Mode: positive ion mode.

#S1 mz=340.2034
strong (>30%): 304.2271 [C19H30NO2+]
medium (5-30%): 81.0700 [C6H9+] 125.0599 [C7H9O2+] 190.1589 [C13H20N+] 291.1227 305.1381 305.1748 323.1486 323.1855 340.2028 [precursor]
weak (<5%): 79.0545 91.0542 95.0854 105.0697 119.0858 145.1017 231.1015 245.1172 263.1279 273.1128 277.1440 291.1583
Identity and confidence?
Ion formula probably C19H31ClNO2+. Retention 7.6 min.

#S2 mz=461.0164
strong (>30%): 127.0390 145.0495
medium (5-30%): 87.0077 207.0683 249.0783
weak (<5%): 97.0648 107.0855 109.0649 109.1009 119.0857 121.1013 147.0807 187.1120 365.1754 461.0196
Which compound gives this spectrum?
Fragments with one fitting formula: 145.0495 C6H9O4+, 127.0390 C6H7O3+, 87.0077 C3H3O3+. Retention 7.7 min.

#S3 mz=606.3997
strong (>30%): 140.1070 [C8H14NO+] 606.4008 [precursor]
medium (5-30%): 122.0965 [C8H12N+] 546.3770 588.3903 [C34H54NO7+]
weak (<5%): 123.0801 448.3092 570.3799
Best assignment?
Ion formula probably C34H56NO8+. Retention 8.0 min.

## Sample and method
Source given for the study: environmental samples
Instrument: Q Exactive
Run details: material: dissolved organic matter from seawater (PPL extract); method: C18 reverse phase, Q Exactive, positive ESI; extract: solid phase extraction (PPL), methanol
Dataset: Lab ETNP 2017 and 2018
